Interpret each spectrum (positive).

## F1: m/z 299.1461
peak 68.9279 1, peak 123.1168 1, peak 187.0009 1, peak 225.0730 2 [C15H13S+ (C4H10O lost)], peak 226.0810 1, peak 239.0890 2 [C16H15S+ (C3H8O lost)], peak 282.1430 36 [C19H22S+•], peak 299.1459 100 [precursor]
-> C19H23OS+; most likely C19H22OS as [M+H]+. No structure assigned. Estimated probability 0.73. tR 16.5 min.

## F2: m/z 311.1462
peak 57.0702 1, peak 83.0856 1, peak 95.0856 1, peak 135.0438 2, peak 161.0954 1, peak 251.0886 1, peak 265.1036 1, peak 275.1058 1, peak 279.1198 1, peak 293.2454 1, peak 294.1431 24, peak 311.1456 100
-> Candidate ion formulas, none certain: C20H23OS+ 0.41; C14H24NaO6+ 0.29. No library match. tR 16.7 min.

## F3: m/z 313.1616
peak 57.0341 1, peak 57.0705 3 [C4H9+], peak 67.0547 1, peak 69.0703 1, peak 71.0860 2 [C5H11+], peak 83.0858 1, peak 85.1015 1, peak 95.0857 2 [C7H11+], peak 109.1012 1, peak 225.0723 1, peak 239.0887 2 [C16H15S+ (C4H10O lost)], peak 253.1039 2 [C17H17S+ (C3H8O lost)], peak 267.1192 1, peak 267.2103 1, peak 296.1586 31 [C20H24S+•], peak 313.1613 100 [precursor]
-> Tentative composition C20H25OS+. Estimated probability 0.51. tR 17.1 min.

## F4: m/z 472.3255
peak 57.0705 18 [C4H9+], peak 73.0289 32 [C3H5O2+], peak 89.0601 20, peak 121.0648 16 [C8H9O+], peak 133.0859 20, peak 165.0908 17 [C10H13O2+], peak 170.8952 2, peak 209.1164 6 [C12H17O3+], peak 233.1889 7 [C16H25O+], peak 277.2162 10 [C18H29O2+ (C7H17NO5 lost)], peak 315.1794 42 [C16H27O6+ (C9H19NO lost)], peak 343.1720 3, peak 427.3050 18 [C24H43O6+ (CH3NO lost)], peak 454.3365 3, peak 470.7476 2, peak 472.3265 100 [precursor]
-> C25H46NO7+; most likely C25H42O7 as [M+NH4]+. No structure assigned. Estimated probability 0.80. tR 17.1 min.
Candidates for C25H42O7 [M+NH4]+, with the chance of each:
- CC(C)(C)CC(C)(C)c1ccc(OCCOCCOCCOCCOCCOC=O)cc1 (in silico), p=17%
- other, p=83%

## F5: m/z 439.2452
peak 57.0705 8 [C4H9+], peak 89.0599 6, peak 93.0706 4, peak 97.0651 7 [C6H9O+], peak 97.1013 4, peak 107.0854 6 [C8H11+], peak 116.0527 5, peak 119.0854 3, peak 121.1007 4, peak 133.0856 4, peak 135.1166 22 [C10H15+], peak 153.1273 14 [C10H17O+], peak 167.1424 14 [C11H19O+], peak 172.1154 7, peak 179.1420 8 [C12H19O+], peak 193.1225 13 [C12H17O2+], peak 205.1591 6 [C14H21O+], peak 217.1421 18, peak 230.2090 4, peak 255.1589 23 [C14H23O4+ (C11H13NaO lost)], peak 273.1693 19 [C14H25O5+ (C11H11Na lost)], peak 319.2621 14 [C21H35O2+ (C4HNaO3 lost)], peak 347.2576 100 [C22H35O3+ (C3HNaO2 lost)], peak 365.2664 5, peak 421.2934 76, peak 422.3527 12, peak 439.2433 39 [precursor]
-> Tentative composition C25H36NaO5+. This ion alone may not settle the call. Estimated probability 0.79. tR 17.5 min.

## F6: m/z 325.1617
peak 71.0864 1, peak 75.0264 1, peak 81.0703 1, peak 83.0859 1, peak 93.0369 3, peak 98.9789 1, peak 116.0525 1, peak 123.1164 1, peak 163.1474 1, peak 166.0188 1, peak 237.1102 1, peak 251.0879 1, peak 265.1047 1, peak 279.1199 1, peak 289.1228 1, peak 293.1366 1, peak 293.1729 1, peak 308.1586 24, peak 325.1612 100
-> Candidate ion formulas, none certain: C21H25OS+ 0.45. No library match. tR 17.6 min.

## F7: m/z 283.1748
peak 87.0446 2, peak 89.0600 100 [C4H9O2+ (C8H18O5 lost)], peak 107.0705 3, peak 114.9614 3, peak 130.0860 4, peak 133.0858 68 [C6H13O3+ (C6H14O4 lost)], peak 171.0240 3, peak 177.1119 19 [C8H17O4+ (C4H10O3 lost)], peak 195.1234 3, peak 227.1432 2, peak 239.1494 4, peak 242.2473 83, peak 283.1755 34 [precursor]
-> [M+H]+ of C12H26O7, probably Hexaethylene glycol, OCCOCCOCCOCCOCCOCCO. Estimated probability 0.84. tR 17.7 min.
Candidates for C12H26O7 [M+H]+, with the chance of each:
- Hexaethylene glycol, OCCOCCOCCOCCOCCOCCO, p=84%
- other, p=16%

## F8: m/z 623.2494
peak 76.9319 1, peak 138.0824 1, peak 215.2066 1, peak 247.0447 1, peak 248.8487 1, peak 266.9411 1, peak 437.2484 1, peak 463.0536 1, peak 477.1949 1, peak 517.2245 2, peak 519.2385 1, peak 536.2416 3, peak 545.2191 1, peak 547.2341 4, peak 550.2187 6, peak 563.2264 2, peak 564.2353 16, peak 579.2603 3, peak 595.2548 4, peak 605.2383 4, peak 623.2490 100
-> Losses from the precursor: H2O to 605.2383, CO to 595.2548, CO2 to 579.2603. No formula scored well. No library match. tR 17.8 min.

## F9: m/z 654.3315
peak 57.0708 4, peak 81.0701 5 [C6H9+], peak 95.0864 3, peak 97.0019 3, peak 107.0857 4, peak 112.8952 3, peak 147.1167 4, peak 202.0227 3, peak 279.8960 3, peak 314.2652 3, peak 337.0208 3, peak 393.0858 8 [C15H23O8P2+], peak 426.1852 3, peak 469.1187 4, peak 525.1794 23 [C25H35O8P2+ (C8H19N lost)], peak 581.2423 55 [C29H43O8P2+ (C4H11N lost)], peak 637.3044 100 [C33H51O8P2+ (NH3 lost)]
-> Tentatively CC(C)(C)c1ccc(OP2(=O)OCC3(CO2)COP(=O)(Oc2ccc(C(C)(C)C)cc2C(C)(C)C)OC3)c(C(C)(C)C)c1 (C33H50O8P2, [M+NH4]+). Estimated probability 0.62. tR 18.5 min.
Candidates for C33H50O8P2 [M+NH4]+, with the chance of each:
- CC(C)(C)c1ccc(OP2(=O)OCC3(CO2)COP(=O)(Oc2ccc(C(C)(C)C)cc2C(C)(C)C)OC3)c(C(C)(C)C)c1, p=62%
- other, p=38%

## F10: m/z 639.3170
peak 81.0703 1 [C6H9+], peak 84.8751 1, peak 95.0855 1 [C7H11+], peak 109.1012 1 [C8H13+], peak 119.0859 1 [C9H11+], peak 161.0767 1, peak 309.1703 1 [C18H21N4O+], peak 342.3094 1, peak 465.2259 4 [C28H33O6+ (C9H10N4 lost)], peak 485.7941 1, peak 522.2968 2, peak 565.2803 4 [C34H37N4O4+ (C3H6O2 lost)], peak 566.2877 13 [C34H38N4O4+•], peak 567.2966 1 [C34H39N4O4+ (C3H4O2 lost)], peak 579.2935 2, peak 593.3133 5 [C36H41N4O4+ (CH2O2 lost)], peak 595.2347 1, peak 595.3279 18 [C36H43N4O4+ (CO2 lost)], peak 607.2908 1 [C36H39N4O5+ (CH4O lost)], peak 639.3140 100 [precursor]
-> Tentative composition C37H43N4O6+. Estimated probability 0.51. tR 18.5 min.

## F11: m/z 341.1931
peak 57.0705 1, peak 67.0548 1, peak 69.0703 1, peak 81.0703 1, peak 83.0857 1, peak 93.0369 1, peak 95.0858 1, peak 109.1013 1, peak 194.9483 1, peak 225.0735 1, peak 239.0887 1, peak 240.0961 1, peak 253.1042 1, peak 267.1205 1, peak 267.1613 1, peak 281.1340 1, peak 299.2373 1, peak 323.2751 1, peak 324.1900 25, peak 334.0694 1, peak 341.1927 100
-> Candidate ion formulas, none certain: C22H29OS+ 0.32. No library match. tR 18.8 min.

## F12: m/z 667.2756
peak 462.2428 2, peak 479.2062 4, peak 515.2072 4, peak 517.2216 13, peak 535.2638 2, peak 536.2767 3, peak 563.2642 21, peak 565.2441 2, peak 579.2632 2, peak 580.2675 21, peak 589.2435 19 [C35H33N4O5+ (C2H6O3 lost)], peak 590.2527 4, peak 607.2542 7 [C35H35N4O6+ (C2H4O2 lost)], peak 608.2642 2, peak 617.2466 1, peak 621.2701 12 [C36H37N4O6+ (CH2O2 lost)], peak 623.2818 3, peak 649.2639 60 [C37H37N4O7+ (H2O lost)], peak 667.2749 100 [precursor]
-> C37H39N4O8+; most likely C37H38N4O8 as [M+H]+. No structure assigned. Estimated probability 0.83. tR 18.9 min.
Candidates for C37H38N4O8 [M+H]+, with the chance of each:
- C=CC1=C(C)C2=NC1=CC1=NC(=C(CC)C1=CO)C=C1N=C3C(=C1C)C(=O)OC(O)(C(=O)OC)C3=C1NC(=C2)C(C)C1CCC(=O)OCC, p=21%
- C=CC1=C(C)C2=NC1=CC1=NC(=CC3=NC4=C(C5=NC(=C2)C(C)C5CCC(=O)OCCO)C(O)(C(=O)OC)OC(=O)C4=C3C)C(CC)=C1C (in silico), p=3%
- other, p=76%

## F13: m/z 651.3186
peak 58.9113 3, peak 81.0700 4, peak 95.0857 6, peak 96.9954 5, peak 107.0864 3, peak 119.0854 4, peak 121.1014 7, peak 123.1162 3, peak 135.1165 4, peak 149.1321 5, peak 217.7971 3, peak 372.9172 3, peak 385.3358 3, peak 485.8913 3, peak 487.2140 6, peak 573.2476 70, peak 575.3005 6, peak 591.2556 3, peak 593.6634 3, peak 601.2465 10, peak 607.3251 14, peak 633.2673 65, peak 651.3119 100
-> Small ions: 149.1321 C11H17+, 135.1165 C10H15+, 121.1014 C9H13+, 119.0854 C9H11+, 95.0857 C7H11+, 81.0700 C6H9+. No formula scored well. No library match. tR 18.9 min.

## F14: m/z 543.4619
peak 57.0704 15 [C4H9+], peak 69.0705 25 [C5H9+], peak 81.0702 26 [C6H9+], peak 83.0859 19 [C6H11+], peak 85.1014 11 [C6H13+], peak 89.0600 12, peak 95.0857 18 [C7H11+], peak 97.1014 28 [C7H13+], peak 109.1012 18 [C8H13+], peak 111.1170 19 [C8H15+], peak 121.1011 17 [C9H13+], peak 123.1168 15 [C9H15+], peak 125.0959 12 [C8H13O+], peak 135.1166 15 [C10H15+], peak 139.1114 13 [C9H15O+], peak 149.1323 16 [C11H17+], peak 153.1274 14 [C10H17O+], peak 165.1266 11 [C11H17O+], peak 217.1949 42 [C16H25+], peak 219.2101 21 [C16H27+], peak 235.2063 43 [C16H27O+], peak 237.2210 30 [C16H29O+], peak 253.2159 100 [C16H29O2+], peak 255.2316 94 [C16H31O2+], peak 271.2261 87 [C16H31O3+], peak 273.2419 20 [C16H33O3+], peak 507.4337 13, peak 525.4395 17
-> C32H63O6+; most likely C32H62O6 as [M+H]+. No structure assigned. This scan alone may not settle the call. Estimated probability 0.80. tR 18.9 min.

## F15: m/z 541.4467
peak 57.0704 3, peak 67.0546 4 [C5H7+], peak 69.0704 4 [C5H9+], peak 81.0702 11 [C6H9+], peak 83.0860 6 [C6H11+], peak 95.0858 14 [C7H11+], peak 97.1015 5 [C7H13+], peak 107.0856 4, peak 109.1014 8 [C8H13+], peak 111.1167 4, peak 119.0853 3, peak 121.1012 15 [C9H13+], peak 123.1170 5 [C9H15+], peak 133.1010 3, peak 135.1167 15 [C10H15+], peak 137.1319 4, peak 147.1165 3, peak 149.1323 4, peak 161.1318 4, peak 175.1481 3, peak 217.1945 13 [C16H25+], peak 235.2050 21 [C16H27O+], peak 253.2156 15 [C16H29O2+], peak 271.2261 7 [C16H31O3+], peak 469.4024 6 [C32H53O2+ (H8O4 lost)], peak 487.4135 23 [C32H55O3+ (3 H2O lost)], peak 505.4241 100 [C32H57O4+ (2 H2O lost)], peak 523.4379 9
-> C32H61O6+; most likely C32H60O6 as [M+H]+. No structure assigned. Estimated probability 0.76. tR 19.4 min.

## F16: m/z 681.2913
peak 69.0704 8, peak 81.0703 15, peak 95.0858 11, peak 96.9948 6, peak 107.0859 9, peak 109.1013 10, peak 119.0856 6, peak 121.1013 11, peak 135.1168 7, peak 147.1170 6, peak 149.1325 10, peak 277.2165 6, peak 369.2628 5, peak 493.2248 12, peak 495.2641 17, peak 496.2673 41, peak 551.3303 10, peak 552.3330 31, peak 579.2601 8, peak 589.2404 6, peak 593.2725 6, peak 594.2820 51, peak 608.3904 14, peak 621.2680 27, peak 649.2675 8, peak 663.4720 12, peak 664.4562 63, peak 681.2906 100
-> Small ions: 149.1325 C11H17+, 147.1170 C11H15+, 135.1168 C10H15+, 121.1013 C9H13+, 119.0856 C9H11+, 109.1013 C8H13+, 107.0859 C8H11+, 95.0858 C7H11+. No formula scored well. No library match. tR 19.5 min.

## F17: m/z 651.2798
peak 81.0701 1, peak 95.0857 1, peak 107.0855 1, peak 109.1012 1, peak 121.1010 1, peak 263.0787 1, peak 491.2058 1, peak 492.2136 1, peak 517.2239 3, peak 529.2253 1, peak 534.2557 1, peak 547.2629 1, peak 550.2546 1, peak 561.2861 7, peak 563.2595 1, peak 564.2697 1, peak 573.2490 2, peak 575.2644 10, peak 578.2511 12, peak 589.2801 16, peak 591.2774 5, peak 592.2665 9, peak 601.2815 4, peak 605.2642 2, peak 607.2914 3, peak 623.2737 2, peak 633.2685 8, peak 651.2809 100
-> Losses from the precursor: H2O to 633.2685, CO2 to 607.2914. Candidate ion formulas, none certain: C35H41F2N4O4S+ 0.47. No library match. tR 19.6 min.

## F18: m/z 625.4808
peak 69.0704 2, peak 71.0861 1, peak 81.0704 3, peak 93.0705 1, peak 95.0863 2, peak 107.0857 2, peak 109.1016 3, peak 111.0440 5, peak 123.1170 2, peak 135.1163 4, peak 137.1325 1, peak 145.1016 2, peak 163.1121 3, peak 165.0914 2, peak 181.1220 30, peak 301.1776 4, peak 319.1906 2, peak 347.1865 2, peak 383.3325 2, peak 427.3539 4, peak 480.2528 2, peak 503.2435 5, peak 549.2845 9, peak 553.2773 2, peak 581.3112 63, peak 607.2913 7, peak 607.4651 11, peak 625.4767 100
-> Small ions: 135.1163 C10H15+, 111.0440 C6H7O2+. No formula scored well. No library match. tR 19.7 min.

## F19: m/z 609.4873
peak 71.0859 2, peak 95.0858 2, peak 111.0439 4, peak 135.1165 3, peak 163.1113 3, peak 165.0907 100 [C10H13O2+], peak 181.1219 21 [C11H17O2+], peak 203.1058 4, peak 205.1218 3, peak 217.1219 7 [C14H17O2+], peak 331.1884 4, peak 345.2052 3, peak 355.0702 3, peak 357.2057 2, peak 385.2363 3, peak 427.3554 9 [C29H47O2+ (C11H18O2 lost)], peak 429.3721 11 [C29H49O2+ (C11H16O2 lost)], peak 519.2378 3, peak 609.4831 14 [precursor]
-> Tentative composition C40H65O4+. Estimated probability 0.81. tR 20.0 min.

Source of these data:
Species: Solanum swartzianum
Mass spectrometer: Q Exactive Plus
Preparation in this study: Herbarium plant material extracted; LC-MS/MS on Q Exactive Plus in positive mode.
Method: positive mode, Q Exactive Plus
Material: herbarium plant specimen
Study: RFA Herbarium Solanum samples 2018
Tags: Solanum, Herbarium
